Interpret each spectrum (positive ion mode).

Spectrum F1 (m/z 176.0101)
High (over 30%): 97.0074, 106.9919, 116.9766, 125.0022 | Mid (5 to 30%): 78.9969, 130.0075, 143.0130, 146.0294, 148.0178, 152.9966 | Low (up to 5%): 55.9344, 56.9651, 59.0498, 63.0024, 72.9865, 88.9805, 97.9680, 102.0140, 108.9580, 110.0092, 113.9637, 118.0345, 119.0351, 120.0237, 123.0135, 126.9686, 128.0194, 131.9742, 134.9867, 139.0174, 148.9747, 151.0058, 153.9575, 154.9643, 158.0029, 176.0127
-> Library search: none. Formula candidates: C4H6N3O3S+ (57% of fragment height); C5H7NO4P+ (43% of fragment height). Elutes at 1.8 min.

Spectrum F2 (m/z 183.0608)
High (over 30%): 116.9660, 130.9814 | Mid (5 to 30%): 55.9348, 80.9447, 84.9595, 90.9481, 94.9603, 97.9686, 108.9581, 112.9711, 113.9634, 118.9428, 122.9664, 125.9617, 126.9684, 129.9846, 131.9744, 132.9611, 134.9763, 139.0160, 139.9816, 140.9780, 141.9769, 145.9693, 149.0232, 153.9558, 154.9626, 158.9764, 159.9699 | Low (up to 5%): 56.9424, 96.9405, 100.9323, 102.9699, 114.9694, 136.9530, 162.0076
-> Ion formula probably C7H12NaO4+. The call may need more than this one scan. Much of the strong signal is not assigned to this ion. Elutes at 1.9 min.

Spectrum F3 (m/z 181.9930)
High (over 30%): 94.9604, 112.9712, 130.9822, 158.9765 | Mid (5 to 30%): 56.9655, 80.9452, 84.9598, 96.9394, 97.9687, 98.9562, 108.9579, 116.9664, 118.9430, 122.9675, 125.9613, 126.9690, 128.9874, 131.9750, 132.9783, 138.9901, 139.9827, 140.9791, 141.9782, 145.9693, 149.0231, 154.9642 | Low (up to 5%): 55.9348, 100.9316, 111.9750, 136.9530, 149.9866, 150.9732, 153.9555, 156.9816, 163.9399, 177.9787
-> Reads as inorganic or metal-containing ion. (p = 0.80). Elutes at 2.1 min.

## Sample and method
Source: Taonia atomaria
MS platform: LCMS-qTOF
Preparation in this study: Algal surface extracted for 5 seconds with methanol; analysed by LC-qTOF mass spectrometry.
Material: algal surface extract
Extract: methanol, 5 s surface rinse
Title: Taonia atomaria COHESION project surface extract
